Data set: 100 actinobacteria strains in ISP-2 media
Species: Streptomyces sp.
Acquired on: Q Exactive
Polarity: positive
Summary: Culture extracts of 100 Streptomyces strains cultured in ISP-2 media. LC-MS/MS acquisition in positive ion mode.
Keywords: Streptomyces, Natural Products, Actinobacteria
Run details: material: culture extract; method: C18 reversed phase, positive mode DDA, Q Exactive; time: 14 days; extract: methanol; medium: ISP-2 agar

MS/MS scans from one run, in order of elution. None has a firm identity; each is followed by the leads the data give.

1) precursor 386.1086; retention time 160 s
283.081[999](C13H15O7+) 241.071[966](C11H13O6+) 386.108[792](C16H20NO10+ (precursor)) 340.103[652](C15H18NO8+) 267.086[373](C13H15O6+) 158.118[316](C8H16NO2+) 368.097[313](C16H18NO9+) 272.076[283](C11H14NO7+) 197.092[251] 308.076[242](C14H14NO7+) 223.060[237](C11H11O5+) 326.087[212](C14H16NO8+) 254.066[198](C11H12NO6+) 115.039[179](C5H7O3+)
Result: Best ion formula, uncertain: C16H20NO10+.

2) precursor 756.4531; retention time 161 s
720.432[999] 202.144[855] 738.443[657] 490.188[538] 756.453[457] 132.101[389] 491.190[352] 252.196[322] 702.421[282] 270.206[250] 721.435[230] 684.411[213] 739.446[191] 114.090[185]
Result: Neutral losses: H2O to 738.443, 2 H2O to 720.432, 3 H2O to 702.421.

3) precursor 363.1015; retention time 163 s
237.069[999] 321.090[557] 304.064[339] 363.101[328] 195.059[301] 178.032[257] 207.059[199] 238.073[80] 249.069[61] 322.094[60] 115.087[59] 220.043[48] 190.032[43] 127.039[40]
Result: Neutral losses: C2H2O to 321.090. By mass alone: 115.087 C5H11N2O+. Formula candidates: C17H19N2O5S+, score 0.46.

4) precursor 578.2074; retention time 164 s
171.065[999](C8H11O4+) 189.076[656](C8H13O5+) 111.044[250](C6H7O2+) 211.060[108](C10H11O5+) 129.055[93](C6H9O3+) 127.039[56](C6H7O3+) 172.069[41] 190.079[34]
Result: Best ion formula, uncertain: C24H36NO15+.
Chance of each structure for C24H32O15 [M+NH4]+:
- CC(=O)OCC1OC=CC(OC(C)=O)C1OC1OC(COC(C)=O)C(OC(C)=O)C(OC(C)=O)C1OC(C)=O: 0.38
- CC(=O)OCC1OC(OCC2OC=CC(OC(C)=O)C2OC(C)=O)C(OC(C)=O)C(OC(C)=O)C1OC(C)=O: 0.05
- other: 0.57

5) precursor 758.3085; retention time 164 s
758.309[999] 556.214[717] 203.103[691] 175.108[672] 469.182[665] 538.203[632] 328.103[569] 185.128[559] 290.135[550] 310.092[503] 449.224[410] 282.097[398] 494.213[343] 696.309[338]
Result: Unassigned.

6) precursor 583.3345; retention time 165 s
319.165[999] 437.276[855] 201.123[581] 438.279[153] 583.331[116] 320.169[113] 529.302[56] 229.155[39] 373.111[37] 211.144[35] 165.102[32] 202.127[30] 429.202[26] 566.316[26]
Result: Neutral losses: C6H10O4 to 437.276. Formula candidates: C28H47N4O9+, score 0.13.

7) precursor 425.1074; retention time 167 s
347.076[999](C17H15O8+) 253.071[823](C12H13O6+) 319.081[599](C16H15O7+) 201.123[476] 320.169[372] 202.127[245] 306.153[188] 279.134[171] 389.086[166](C19H17O9+) 363.108[156](C18H19O8+) 319.165[150] 391.102[149] 187.108[128] 407.181[115]
Result: Best ion formula, uncertain: C19H21O11+.

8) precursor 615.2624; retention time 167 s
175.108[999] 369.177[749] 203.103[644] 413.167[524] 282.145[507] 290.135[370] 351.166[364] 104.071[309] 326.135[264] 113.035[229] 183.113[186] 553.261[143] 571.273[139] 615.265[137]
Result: Neutral losses: CO2 to 571.273. By mass alone: 113.035 C4H5N2O2+, 104.071 C4H10NO2+.

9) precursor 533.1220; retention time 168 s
445.106[999](C29H17O5+) 319.075[534] 361.085[414](C25H13O3+) 487.117[161](C31H19O6+) 446.110[150] 491.112[135](C30H19O7+) 302.048[123] 365.080[96](C24H13O4+) 314.048[78] 235.053[63] 373.085[59] 362.088[57] 281.059[52] 320.078[49]
Result: Best ion formula, uncertain: C32H21O8+.

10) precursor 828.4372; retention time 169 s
202.144[999](C10H20NO3+) 339.108[702](C16H19O8+) 792.416[459](C41H62NO14+) 774.406[452](C41H60NO13+) 252.196[395](C15H26NO2+) 810.426[387](C41H64NO15+) 132.102[376](C6H14NO2+) 828.437[365](C41H66NO16+ (precursor)) 368.243[333](C20H34NO5+) 114.091[294](C6H12NO+) 756.395[273](C41H58NO12+) 270.206[254](C15H28NO3+) 184.133[239](C10H18NO2+) 166.123[220](C10H16NO+)
Result: Best ion formula, uncertain: C41H66NO16+.

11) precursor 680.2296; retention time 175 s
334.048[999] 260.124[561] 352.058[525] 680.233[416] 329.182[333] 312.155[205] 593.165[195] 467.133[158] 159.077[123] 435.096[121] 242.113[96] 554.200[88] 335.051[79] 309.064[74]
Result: By mass alone: 159.077 C6H11N2O3+. Formula candidates: C30H38N3O15+, score 0.15.

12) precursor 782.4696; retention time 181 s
202.144[999](C10H20NO3+) 746.447[913](C41H64NO11+) 132.102[630](C6H14NO2+) 764.458[468](C41H66NO12+) 252.196[351](C15H26NO2+) 114.091[267](C6H12NO+) 782.468[257](C41H68NO13+ (precursor)) 710.427[248](C41H60NO9+) 270.206[236](C15H28NO3+) 728.437[225](C41H62NO10+) 747.451[210] 184.133[192](C10H18NO2+) 166.123[175](C10H16NO+) 109.065[146](C7H9O+)
Result: Best ion formula, uncertain: C41H68NO13+. Likely class: Peptidomimetics.

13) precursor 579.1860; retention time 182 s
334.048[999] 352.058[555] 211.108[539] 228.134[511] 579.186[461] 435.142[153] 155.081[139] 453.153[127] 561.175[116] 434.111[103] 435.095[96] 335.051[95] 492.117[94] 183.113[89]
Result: Neutral losses: H2O to 561.175. By mass alone: 155.081 C7H11N2O2+.

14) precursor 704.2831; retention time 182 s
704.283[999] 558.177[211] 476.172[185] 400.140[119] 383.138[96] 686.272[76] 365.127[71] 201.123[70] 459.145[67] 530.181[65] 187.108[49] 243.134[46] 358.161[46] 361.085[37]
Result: Neutral losses: H2O to 686.272.

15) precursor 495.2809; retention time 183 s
201.123[999](C9H17N2O3+) 319.165[666](C17H23N2O4+) 320.169[111] 495.281[95](C24H39N4O7+ (precursor)) 202.127[75] 102.091[61](C5H12NO+) 166.086[60](C9H12NO2+) 177.124[59](C7H17N2O3+) 187.087[59](C11H11N2O+) 165.102[49](C9H13N2O+) 220.134[33] 183.113[26] 335.161[25] 259.129[25]
Result: Ion C24H39N4O7+, likely [M+H]+ of C24H38N4O7; structure open.
Chance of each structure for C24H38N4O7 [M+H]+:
- O=C(CO)NCCCCCN(O)C(=O)CCC(=O)NCCCCCN(O)C(=O)Cc1ccccc1 (in silico): 0.11
- other: 0.89

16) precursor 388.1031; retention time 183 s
176.071[999](C10H10NO2+) 241.071[400](C11H13O6+) 328.082[184](C17H14NO6+) 195.029[167](C9H7O5+) 201.123[158] 223.060[157](C11H11O5+) 202.050[154](C11H8NO3+) 247.129[146] 127.039[110](C6H7O3+) 214.050[102](C12H8NO3+) 275.053[76] 239.055[75](C11H11O6+) 115.039[67](C5H7O3+) 181.050[63](C9H9O4+)
Result: Best ion formula, uncertain: C19H18NO8+.

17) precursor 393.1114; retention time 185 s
208.043[999](C10H10NO2S+) 334.075[907](C16H16NO5S+) 333.090[348](C16H17N2O4S+) 220.043[279](C11H10NO2S+) 393.111[222](C18H21N2O6S+ (precursor)) 207.059[203](C10H11N2OS+) 322.075[161](C15H16NO5S+) 201.123[113] 351.101[94](C16H19N2O5S+) 375.101[90](C18H19N2O5S+) 335.077[79] 209.046[71] 180.011[61](C8H6NO2S+) 249.069[58](C12H13N2O2S+)
Result: Best ion formula, uncertain: C18H21N2O6S+.

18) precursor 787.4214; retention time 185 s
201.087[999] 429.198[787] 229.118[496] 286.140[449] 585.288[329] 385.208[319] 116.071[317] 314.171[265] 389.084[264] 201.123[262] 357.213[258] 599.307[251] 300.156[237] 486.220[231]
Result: By mass alone: 116.071 C5H10NO2+.

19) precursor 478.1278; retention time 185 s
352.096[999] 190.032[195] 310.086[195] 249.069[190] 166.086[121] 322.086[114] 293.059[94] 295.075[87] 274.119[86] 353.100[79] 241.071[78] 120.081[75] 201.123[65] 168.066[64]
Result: Formula candidates: C21H24N3O8S+, score 0.68. If right, neutral C21H23N3O8S, [M+H]+. Assuming C21H24N3O8S+: fragment formulas: 352.096 C15H18N3O5S+, 322.086 C14H16N3O4S+, 310.086 C13H16N3O4S+, 295.075 C13H15N2O4S+, 293.059 C13H13N2O4S+, 274.119 C14H16N3O3+, 241.071 C11H13O6+, 201.123 C9H17N2O3+, 190.032 C10H8NOS+, 168.066 C8H10NO3+, 166.086 C9H12NO2+, 120.081 C8H10N+.

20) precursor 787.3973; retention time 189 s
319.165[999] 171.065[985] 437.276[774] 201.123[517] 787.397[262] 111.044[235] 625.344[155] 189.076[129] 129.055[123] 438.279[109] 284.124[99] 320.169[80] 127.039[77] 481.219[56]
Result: Neutral losses: C6H10O5 to 625.344. By mass alone: 129.055 C6H9O3+, 127.039 C6H7O3+, 111.044 C6H7O2+.

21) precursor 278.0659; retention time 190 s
278.066[999](C13H12NO6+ (precursor)) 260.055[250](C13H10NO5+) 260.011[188] 188.034[160](C10H6NO3+) 208.016[105] 164.034[88](C8H6NO3+) 218.045[71](C11H8NO4+) 206.045[68](C10H8NO4+) 261.063[63](C13H11NO5+•) 260.125[60] 232.061[49](C12H10NO4+) 190.086[49](C11H12NO2+) 127.039[49](C6H7O3+) 210.013[39]
Result: Ion C13H12NO6+, likely [M+H]+ of C13H11NO6; structure open.

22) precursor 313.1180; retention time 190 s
201.123[999] 267.113[963](C16H15N2O2+) 285.123[768](C16H17N2O3+) 225.102[632](C14H13N2O+) 313.118[630](C17H17N2O4+ (precursor)) 132.044[546](C8H6NO+) 208.076[467](C14H10NO+) 295.108[384](C17H15N2O3+) 253.097[333](C15H13N2O2+) 250.086[329](C16H12NO2+) 154.086[269](C8H12NO2+) 281.092[223](C16H13N2O3+) 268.097[184](C16H14NO3+) 202.127[169]
Result: Ion C17H17N2O4+, likely [M+H]+ of C17H16N2O4; structure open.

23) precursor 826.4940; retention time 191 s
202.144[999](C10H20NO3+) 772.463[476](C43H66NO11+) 132.102[405](C6H14NO2+) 790.474[319](C43H68NO12+) 252.196[285](C15H26NO2+) 368.243[272](C20H34NO5+) 754.453[251](C43H64NO10+) 270.206[238](C15H28NO3+) 808.485[219](C43H70NO13+) 114.091[206](C6H12NO+) 166.123[172](C10H16NO+) 826.494[162](C43H72NO14+ (precursor)) 736.444[150] 386.254[148](C20H36NO6+)
Result: Best ion formula, uncertain: C43H72NO14+.
Chance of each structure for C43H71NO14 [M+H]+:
- CCC1OC(=O)CC2OCC=CCOCCC(CC(C)C(=O)C=CC(C)=CC1COC1OC(C)C(O)C(OC)C1OC)C(OC1OC(C)C(O)C(N(C)C)C1O)C2C: 0.13
- other: 0.87

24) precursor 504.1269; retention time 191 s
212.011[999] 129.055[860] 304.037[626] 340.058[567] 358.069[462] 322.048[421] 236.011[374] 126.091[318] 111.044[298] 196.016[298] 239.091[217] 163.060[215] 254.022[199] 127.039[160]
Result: Neutral losses: C6H10O4 to 358.069. By mass alone: 129.055 C6H9O3+, 127.039 C6H7O3+, 126.091 C7H12NO+, 111.044 C6H7O2+. Formula candidates: C25H23NNaO9+, score 0.11.

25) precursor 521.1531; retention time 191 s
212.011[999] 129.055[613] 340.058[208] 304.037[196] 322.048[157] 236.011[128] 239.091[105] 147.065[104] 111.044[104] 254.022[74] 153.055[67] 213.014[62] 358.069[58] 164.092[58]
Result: By mass alone: 153.055 C8H9O3+, 129.055 C6H9O3+, 111.044 C6H7O2+. Formula candidates: C25H26N2NaO9+, score 0.14.

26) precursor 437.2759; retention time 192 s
201.123[999](C9H17N2O3+ (*C(=O)CCC(=O)N(O)CCCCCN)) 319.165[853](C17H23N2O4+ (*C(=O)CCC(=O)NCCCCCN(O)C(=O)Cc1ccccc1)) 437.276[495](C22H37N4O5+ (precursor)) 320.169[82] 102.091[59](C5H12NO+) 165.102[55](C9H13N2O+) 220.133[52](C13H18NO2+ (*CCCCCN(O)C(=O)Cc1ccccc1)) 202.127[46] 119.118[35] 183.113[30] 154.086[29] 237.160[25] 419.101[24] 100.039[22]
Result: Likely legonoxamine D, NCCCCCN(O)C(=O)CCC(=O)NCCCCCN(O)C(=O)Cc1ccccc1 (C22H36N4O5, [M+H]+). Likely class: Benzene and substituted derivatives.
Chance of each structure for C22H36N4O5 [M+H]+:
- legonoxamine D, NCCCCCN(O)C(=O)CCC(=O)NCCCCCN(O)C(=O)Cc1ccccc1: 0.86
- other: 0.14

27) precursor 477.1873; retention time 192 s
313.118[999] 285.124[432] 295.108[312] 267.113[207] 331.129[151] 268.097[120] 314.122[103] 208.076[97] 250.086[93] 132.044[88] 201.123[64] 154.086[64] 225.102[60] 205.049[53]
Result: Neutral losses: C6H10O4 to 331.129. By mass alone: 154.086 C8H12NO2+. Formula candidates: C24H33N2O4S2+, score 0.37; C23H29N2O9+, score 0.34.

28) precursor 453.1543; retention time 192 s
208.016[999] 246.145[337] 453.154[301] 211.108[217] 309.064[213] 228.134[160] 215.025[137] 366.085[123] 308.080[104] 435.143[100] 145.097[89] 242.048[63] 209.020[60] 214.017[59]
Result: By mass alone: 145.097 C6H13N2O2+.

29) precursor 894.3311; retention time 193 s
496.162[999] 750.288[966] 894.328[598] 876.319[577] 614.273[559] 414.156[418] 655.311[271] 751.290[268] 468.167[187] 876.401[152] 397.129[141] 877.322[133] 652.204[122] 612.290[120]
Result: Neutral losses: H2O to 876.319.
